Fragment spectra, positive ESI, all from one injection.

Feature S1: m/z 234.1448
m/z 60.0448 | 0.095 <C2H6NO+> / 84.0808 | 0.420 <C5H10N+> / 96.9218 | 0.041 / 98.9189 | 1.000 / 110.0712 | 0.048 <C5H8N3+> / 129.1023 | 0.272 <C6H13N2O+> / 130.0862 | 0.194 <C6H12NO2+> / 147.1127 | 0.152 <C6H15N2O2+ (loss of C3H5NO2)> / 165.9875 | 0.054 / 234.1452 | 0.105 <precursor>
Assignment: Ion C9H20N3O4+, likely [M+H]+ of C9H19N3O4; structure open. This scan alone may not settle the call. Estimated probability 0.92. It comes off at 15 s.
Structure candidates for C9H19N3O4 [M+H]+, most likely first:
  0.11 Seryl-lysine, NCCCCC(NC(=O)C(N)CO)C(=O)O
  0.89 none of these

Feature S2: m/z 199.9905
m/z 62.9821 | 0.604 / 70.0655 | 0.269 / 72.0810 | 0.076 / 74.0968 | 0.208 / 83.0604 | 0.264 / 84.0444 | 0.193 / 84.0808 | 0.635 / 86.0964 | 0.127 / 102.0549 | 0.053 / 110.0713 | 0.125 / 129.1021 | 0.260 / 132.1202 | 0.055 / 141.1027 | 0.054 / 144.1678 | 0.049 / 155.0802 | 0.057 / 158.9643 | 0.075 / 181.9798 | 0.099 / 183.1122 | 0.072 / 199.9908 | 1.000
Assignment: Probably not a sample metabolite as such: salt cluster ion, C4H3NO2F3Na2+. Estimated probability 0.93. It comes off at 19 s.

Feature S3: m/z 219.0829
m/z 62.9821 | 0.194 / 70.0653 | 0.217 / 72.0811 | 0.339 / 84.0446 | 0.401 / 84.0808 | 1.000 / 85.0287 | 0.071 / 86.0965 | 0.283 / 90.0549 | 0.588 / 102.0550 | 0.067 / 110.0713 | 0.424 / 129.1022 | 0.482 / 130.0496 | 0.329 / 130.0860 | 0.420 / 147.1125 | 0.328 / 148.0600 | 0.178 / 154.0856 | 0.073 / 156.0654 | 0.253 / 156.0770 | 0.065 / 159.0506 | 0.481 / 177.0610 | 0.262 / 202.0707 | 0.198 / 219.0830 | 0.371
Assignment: Unassigned. It comes off at 19 s.

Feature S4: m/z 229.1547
m/z 58.0655 | 0.026 <C3H8N+> / 60.0812 | 0.050 <C3H10N+ protonated trimethylamine> / 70.0654 | 0.136 <C4H8N+ pyrrolinium (proline/pyrrolidine immonium)> / 72.0810 | 0.112 <C4H10N+> / 83.0605 | 0.022 <C4H7N2+> / 84.0445 | 0.070 <C4H6NO+> / 84.0809 | 0.041 <C5H10N+> / 86.0965 | 0.061 <C5H12N+> / 100.0756 | 0.054 <C5H10NO+> / 114.0549 | 0.009 <C5H8NO2+> / 118.0860 | 0.039 <C5H12NO2+> / 124.0755 | 0.011 <C7H10NO+> / 127.0323 | 0.026 / 129.1023 | 0.035 <C6H13N2O+> / 142.0862 | 0.177 <C7H12NO2+ (loss of C4H9NO)> / 155.1177 | 0.009 <C8H15N2O+ (loss of C3H6O2)> / 170.0806 | 0.010 <C8H12NO3+ (loss of C3H9N)> / 182.1173 | 0.012 <C10H16NO2+ (loss of CH5NO)> / 183.1121 | 0.074 <C9H15N2O2+ (loss of C2H6O)> / 186.1050 | 0.010 / 201.1227 | 0.008 <C9H17N2O3+ (loss of C2H4)> / 229.1545 | 1.000 <precursor>
Assignment: [M]+ of C11H21N2O3, probably Tmap, CC(C(=O)N1CCCC1C(=O)[O-])[N+](C)(C)C. Likely class: Carboxylic acids and derivatives. Estimated probability 0.71. It comes off at 22 s.
Structure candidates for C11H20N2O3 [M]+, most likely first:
  0.71 Tmap, CC(C(=O)N1CCCC1C(=O)[O-])[N+](C)(C)C
  0.29 none of these

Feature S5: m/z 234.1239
m/z 60.0447 | 0.099 <C2H6NO+> / 70.0654 | 0.099 <C4H8N+> / 72.0811 | 0.213 <C4H10N+> / 73.0108 | 0.097 / 75.0266 | 0.084 / 84.0806 | 0.401 <C5H10N+> / 84.9598 | 0.106 / 86.0965 | 0.272 <C5H12N+> / 110.0714 | 0.102 <C5H8N3+> / 129.1020 | 0.213 <C6H13N2O+> / 130.0863 | 0.202 <C6H12NO2+> / 144.0810 | 0.373 <C10H10N+ (loss of C2H6N2O2)> / 147.1125 | 0.101 / 158.0601 | 0.183 <C10H8NO+ (loss of C2H8N2O)> / 161.1073 | 0.169 <C10H13N2+ (loss of C2H3NO2)> / 171.0908 | 0.080 <C11H11N2+ (loss of CH5NO2)> / 172.0751 | 0.073 <C11H10NO+ (loss of CH6N2O)> / 188.1281 | 0.190 / 199.0871 | 0.105 <C12H11N2O+ (loss of H2O + NH3)> / 200.0703 | 0.946 / 206.0702 | 0.082 / 217.0975 | 1.000 <C12H13N2O2+ (loss of NH3)>
Assignment: Ion formula probably C12H16N3O2+. Another ion of the same compound would help confirm this. Estimated probability 0.84. It comes off at 23 s.

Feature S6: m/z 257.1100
m/z 70.0655 | 0.060 <C4H8N+> / 83.0604 | 0.053 <C4H7N2+> / 84.0448 | 0.048 <C4H6NO+> / 84.0808 | 0.242 <C5H10N+> / 86.0962 | 0.055 <C5H12N+> / 104.1072 | 0.114 <C5H14NO+> / 108.0444 | 0.444 <C6H6NO+> / 110.0713 | 0.122 / 123.0552 | 0.047 <C6H7N2O+> / 125.0710 | 1.000 <C6H9N2O+> / 129.1023 | 0.134 <C6H13N2O+> / 140.0680 | 0.342 / 150.0547 | 0.200 <C8H8NO2+> / 156.0768 | 0.043 / 167.0816 | 0.410 <C8H11N2O2+ (loss of C3H6O3)> / 180.0656 | 0.066 <C9H10NO3+ (loss of C2H7NO2)> / 197.0911 | 0.060 <C9H13N2O3+ (loss of C2H4O2)> / 221.0927 | 0.044 <C11H13N2O3+ (loss of 2 H2O)> / 239.1032 | 0.156 <C11H15N2O4+ (loss of H2O)> / 240.0863 | 0.101 <C11H14NO5+ (loss of NH3)> / 257.1140 | 0.636 <precursor>
Assignment: Ion C11H17N2O5+, likely [M+H]+ of C11H16N2O5; structure open. Estimated probability 0.73. It comes off at 24 s.
Structure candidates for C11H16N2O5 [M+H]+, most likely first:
  0.12 1-(beta-Ribofuranosyl)-1,4-dihydronicotinamide, NC(=O)C1=CN(C2OC(CO)C(O)C2O)C=CC1
  0.04 C=C1NC(=O)C(C)=CN1C1OC(CO)C(O)C1O
  0.03 NC(=O)C1=CN(C2OC(CO)C(O)C2O)CC=C1
  0.81 none of these

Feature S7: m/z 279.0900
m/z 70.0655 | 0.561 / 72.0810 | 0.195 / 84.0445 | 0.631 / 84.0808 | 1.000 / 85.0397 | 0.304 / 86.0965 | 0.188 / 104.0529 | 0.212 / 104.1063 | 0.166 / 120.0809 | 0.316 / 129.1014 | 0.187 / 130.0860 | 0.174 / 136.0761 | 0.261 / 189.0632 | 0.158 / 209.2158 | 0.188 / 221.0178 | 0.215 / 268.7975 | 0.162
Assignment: Small ions: 136.0761 C8H10NO+, 120.0809 C8H10N+, 86.0965 C5H12N+, 85.0397 C3H5N2O+, 84.0808 C5H10N+, 84.0445 C4H6NO+, 72.0810 C4H10N+, 70.0655 C4H8N+. Tentative formulas, best first: C12H15N4O2S+ 0.20. It comes off at 24 s.

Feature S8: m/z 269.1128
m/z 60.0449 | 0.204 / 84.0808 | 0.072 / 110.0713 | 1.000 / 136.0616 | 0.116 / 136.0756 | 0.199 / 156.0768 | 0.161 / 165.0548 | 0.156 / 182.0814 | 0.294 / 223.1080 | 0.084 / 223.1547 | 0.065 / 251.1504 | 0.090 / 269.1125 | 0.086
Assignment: Tentatively Ser-Tyr, NC(CO)C(=O)NC(Cc1ccc(O)cc1)C(=O)O or a related isomer (C12H16N2O5, [M+H]+). It comes off at 25 s.

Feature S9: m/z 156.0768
m/z 70.0654 | 0.070 <C4H8N+ (loss of C2H2N2O2)> / 72.0810 | 0.060 <C4H10N+ (loss of C2N2O2)> / 72.9374 | 0.234 / 83.0604 | 0.053 <C4H7N2+ (piece *Cc1c[nH]cn1)> / 84.0808 | 0.053 <C5H10N+ (loss of CN2O2)> / 90.9477 | 0.079 / 95.0602 | 0.107 <C5H7N2+ (loss of CH3NO2)> / 97.0284 | 0.055 <C5H5O2+ (loss of CH5N3)> / 110.0712 | 1.000 <C5H8N3+ histidine immonium> / 113.9637 | 0.361 / 115.9640 | 0.083 / 131.9742 | 0.142 / 132.9585 | 0.054 / 156.0769 | 0.178 <precursor>
Assignment: [M+H]+ of C6H9N3O2, probably histidine, NC(Cc1c[nH]cn1)C(=O)O. Estimated probability 0.88. It comes off at 25 s.
Structure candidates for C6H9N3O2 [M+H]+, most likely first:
  0.88 histidine, NC(Cc1c[nH]cn1)C(=O)O
  0.12 none of these

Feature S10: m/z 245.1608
m/z 70.0654 | 1.000 <C4H8N+> / 72.0811 | 0.243 <C4H10N+> / 84.0809 | 0.414 <C5H10N+> / 86.0966 | 0.289 <C5H12N+> / 100.0758 | 0.081 <C5H10NO+> / 102.0373 | 0.166 / 115.0865 | 0.263 <C5H11N2O+> / 116.0704 | 0.377 <C5H10NO2+> / 129.1018 | 0.315 <C6H13N2O+> / 130.0863 | 0.153 <C6H12NO2+> / 131.0573 | 0.069 / 147.1129 | 0.305 <C6H15N2O2+ (loss of C4H6N2O)> / 157.0968 | 0.099 <C7H13N2O2+ (loss of C3H8N2O)> / 158.0810 | 0.269 <C7H12NO3+ (loss of C3H9N3)> / 158.0926 | 0.241 <C6H12N3O2+ (loss of C4H9NO)> / 175.1187 | 0.187 <C6H15N4O2+ (loss of C4H6O)> / 182.1180 | 0.071 / 186.1117 | 0.146 <C9H16NO3+ (loss of CH5N3)> / 200.1279 | 0.291 / 218.1387 | 0.059 / 228.1215 | 0.066 / 245.1617 | 0.818 <precursor>
Assignment: Ion C10H21N4O3+, likely [M+H]+ of C10H20N4O3; structure open. Likely class: Carboxylic acids and derivatives. Estimated probability 0.84. It comes off at 26 s.
Structure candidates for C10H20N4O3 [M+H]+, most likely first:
  0.07 C4:0 N-Acyl Arginine, CCCC(=O)NC(CCCNC(=N)N)C(=O)O (in silico)
  0.04 CC(C)C(=O)NC(CCCNC(=N)N)C(=O)O (in silico)
  0.89 none of these

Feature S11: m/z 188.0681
m/z 57.9744 | 0.046 / 70.0654 | 1.000 <C4H8N+> / 72.0810 | 0.235 / 83.0856 | 0.056 <C6H11+> / 84.0443 | 0.088 <C4H6NO+> / 84.0810 | 0.078 <C5H10N+> / 86.0962 | 0.195 / 88.0216 | 0.077 / 96.0807 | 0.056 <C6H10N+ (loss of C3HNaO2)> / 97.8732 | 0.052 / 101.0704 | 0.090 / 102.0549 | 0.119 <C4H8NO2+ (loss of C5H3Na)> / 102.0740 | 0.055 / 114.0914 | 0.074 / 116.0708 | 0.064 <C5H10NO2+ (loss of C4HNa)> / 126.0914 | 0.057 / 142.1224 | 0.103 / 164.9843 | 0.083 / 169.9890 | 0.088
Assignment: Ion formula probably C9H11NNaO2+. May be an in-source fragment. Estimated probability 0.63. It comes off at 30 s.

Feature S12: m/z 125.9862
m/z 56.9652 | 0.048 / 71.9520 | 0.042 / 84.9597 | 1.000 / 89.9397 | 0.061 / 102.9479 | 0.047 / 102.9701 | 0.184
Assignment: Reads as inorganic or metal-containing ion. Estimated probability 0.80. It comes off at 46 s.

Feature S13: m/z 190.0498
m/z 162.0549 | 1.000 <C9H8NO2+ (loss of CO)> / 163.0588 | 0.064 / 190.0497 | 0.789 <precursor>
Assignment: Ion C10H8NO3+, likely [M+H]+ of C10H7NO3; structure open. Estimated probability 0.89. It comes off at 76 s.
Structure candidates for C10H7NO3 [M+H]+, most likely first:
  0.38 Kynurenic acid, O=C(O)c1cc(=O)c2ccccc2[nH]1
  0.08 (8-hydroxyquinolin-2-yl) formate, O=COc1ccc2cccc(O)c2n1
  0.03 8-hydroxy-2-quinolinecarboxylic acid, O=C(O)c1ccc2cccc(O)c2n1
  0.51 none of these

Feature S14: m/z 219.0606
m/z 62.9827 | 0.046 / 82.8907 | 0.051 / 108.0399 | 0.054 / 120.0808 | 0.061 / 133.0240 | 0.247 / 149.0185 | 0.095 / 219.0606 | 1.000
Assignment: Small ions: 120.0808 C8H10N+. Tentative formulas, best first: C7H11N2O6+ 0.13. It comes off at 129 s.

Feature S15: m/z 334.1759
m/z 70.0654 | 1.000 <C4H8N+> / 84.0807 | 0.070 <C5H10N+> / 86.0967 | 0.064 <C5H12N+> / 102.8686 | 0.048 / 141.1022 | 0.340 <C7H13N2O+> / 169.0970 | 0.230 <C8H13N2O2+> / 188.0700 | 0.257 <C11H10NO2+> / 206.2273 | 0.046 / 248.1130 | 0.044 / 263.1391 | 0.365 <C14H19N2O3+ (loss of C3H5NO)> / 264.1367 | 0.045
Assignment: [M+H]+ of C17H23N3O4; probably Ala-Pro-Phe, CC(N)C(=O)N1CCCC1C(=O)NC(Cc1ccccc1)C(=O)O or a near isomer. Estimated probability 0.75. It comes off at 135 s.
Structure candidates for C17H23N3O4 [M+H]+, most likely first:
  0.75 Ala-Pro-Phe, CC(N)C(=O)N1CCCC1C(=O)NC(Cc1ccccc1)C(=O)O
  0.25 none of these

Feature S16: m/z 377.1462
m/z 64.8846 | 0.056 / 69.0336 | 0.116 <C4H5O+> / 70.0653 | 0.110 <C4H8N+> / 72.0812 | 0.082 <C4H10N+> / 86.0965 | 0.084 <C5H12N+> / 99.0440 | 0.078 <C5H7O2+> / 129.1017 | 0.072 <C6H13N2O+> / 171.0757 | 0.071 <C7H11N2O3+> / 210.0571 | 0.070 / 216.0772 | 0.065 <C11H10N3O2+> / 243.0875 | 1.000 <C12H11N4O2+> / 340.2779 | 0.065 / 377.1454 | 0.997 <precursor>
Assignment: Tentatively Riboflavin, Cc1cc2nc3c(=O)[nH]c(=O)nc-3n(CC(O)C(O)C(O)CO)c2cc1C (C17H20N4O6, [M+H]+). Estimated probability 0.69. It comes off at 149 s.
Structure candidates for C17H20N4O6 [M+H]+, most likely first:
  0.69 Riboflavin, Cc1cc2nc3c(=O)[nH]c(=O)nc-3n(CC(O)C(O)C(O)CO)c2cc1C
  0.08 Cc1cc2nc(-c3nnco3)c(=O)n(CC(O)C(O)C(O)CO)c2cc1C
  0.07 Cc1cccc2c1nc1c(=O)n(C)c(=O)nc-1n2CC(O)C(O)C(O)CO
  0.06 Cc1cc2nc3[nH]c(=O)n(CC(O)C(O)C(O)CO)c(=O)c3nc2cc1C
  0.10 none of these

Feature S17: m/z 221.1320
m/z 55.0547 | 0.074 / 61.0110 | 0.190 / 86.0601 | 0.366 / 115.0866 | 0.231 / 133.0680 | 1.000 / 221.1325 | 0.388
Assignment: Tentative formulas, best first: C9H21N2O2S+ 0.55. Top candidate: [M+H]+ of C9H20N2O2S. If C9H21N2O2S+: fragments: 133.0680 C6H13OS+, 115.0866 C5H11N2O+, 86.0601 C4H8NO+, 61.0110 C2H5S+, 55.0547 C4H7+. It comes off at 154 s.

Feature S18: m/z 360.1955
m/z 56.0499 | 0.095 <C3H6N+> / 70.0654 | 0.839 <C4H8N+> / 84.0805 | 0.051 <C5H10N+> / 86.0963 | 0.668 <C5H12N+> / 104.0527 | 0.392 <C4H10NS+> / 120.0810 | 0.065 <C8H10N+> / 141.1012 | 0.055 <C7H13N2O+> / 155.1179 | 0.074 <C8H15N2O+> / 200.1390 | 0.537 <C9H18N3O2+> / 201.1054 | 0.086 <C9H17N2OS+> / 201.1428 | 0.071 / 229.1550 | 1.000 <C11H21N2O3+> / 360.1949 | 0.095 <precursor>
Assignment: Ion C16H30N3O4S+, likely [M+H]+ of C16H29N3O4S; structure open. Estimated probability 0.86. It comes off at 158 s.
Structure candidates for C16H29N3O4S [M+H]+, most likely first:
  0.20 Met-Pro-Leu, CSCCC(N)C(=O)N1CCCC1C(=O)NC(CC(C)C)C(=O)O
  0.17 Met-Pro-Ile, CCC(C)C(NC(=O)C1CCCN1C(=O)C(N)CCSC)C(=O)O
  0.63 none of these

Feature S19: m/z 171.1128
m/z 72.0446 | 0.415 <C3H6NO+ (loss of C5H9NO)> / 72.0812 | 0.133 <C4H10N+ (loss of C4H5NO2)> / 72.9372 | 0.042 / 75.0555 | 0.114 <C2H7N2O+ (loss of C6H8O)> / 83.0859 | 0.049 <C6H11+ (loss of C2H4N2O2)> / 86.0965 | 0.572 <C5H12N+ (loss of C3H3NO2)> / 89.0709 | 0.345 <C3H9N2O+ (loss of C5H6O)> / 89.9399 | 0.135 / 107.9505 | 0.133 / 125.9607 | 0.170 / 130.9661 | 0.277 / 143.1179 | 0.147 <C7H15N2O+ (loss of CO)> / 148.0192 | 0.047 / 148.9770 | 1.000
Assignment: Ion C8H15N2O2+, likely [M+H]+ of C8H14N2O2; structure open. Estimated probability 0.71. It comes off at 163 s.
Structure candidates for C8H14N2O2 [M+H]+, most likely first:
  0.10 2-methyl-5-propan-2-yl-2,5-dihydropyrazine-3,6-diol, CC1N=C(O)C(C(C)C)N=C1O
  0.04 3-(2-methylpropyl)piperazine-2,5-dione, CC(C)CC1NC(=O)CNC1=O
  0.86 none of these

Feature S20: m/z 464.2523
m/z 67.9034 | 0.047 / 70.0654 | 0.118 <C4H8N+> / 86.0964 | 0.113 <C5H12N+> / 103.9997 | 0.050 / 120.0806 | 0.058 <C8H10N+> / 145.0385 | 0.054 / 157.9219 | 0.061 / 338.2423 | 0.058 / 464.2504 | 1.000 <precursor>
Assignment: Ion C25H35N3NaO4+, likely [M+Na]+ of C25H35N3O4; structure open. Another ion of the same compound would help confirm this. Estimated probability 0.78. It comes off at 168 s.

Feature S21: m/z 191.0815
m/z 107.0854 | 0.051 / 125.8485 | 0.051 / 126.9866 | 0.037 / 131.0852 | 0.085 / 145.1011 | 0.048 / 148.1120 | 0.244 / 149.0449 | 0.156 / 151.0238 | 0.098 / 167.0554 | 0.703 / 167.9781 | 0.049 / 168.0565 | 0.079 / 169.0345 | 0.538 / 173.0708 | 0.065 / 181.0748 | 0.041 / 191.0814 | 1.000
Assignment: Ion formula probably C10H11N2O2+. This scan alone may not settle the call. Much of the strong signal is not assigned to this ion. It comes off at 173 s.

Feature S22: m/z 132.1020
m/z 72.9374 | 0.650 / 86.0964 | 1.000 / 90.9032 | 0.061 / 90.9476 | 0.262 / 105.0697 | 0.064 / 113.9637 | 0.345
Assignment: Ion C6H14NO2+, likely [M+H]+ of C6H13NO2; structure open. Much of the strong signal is not assigned to this ion. It comes off at 173 s.

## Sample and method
Source: Rattus
MS platform: Q Exactive
Preparation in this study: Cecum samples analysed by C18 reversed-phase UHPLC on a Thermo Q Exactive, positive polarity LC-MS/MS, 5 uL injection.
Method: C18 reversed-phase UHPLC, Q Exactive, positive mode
Material: cecum
Project: SEED - Rat Cecum
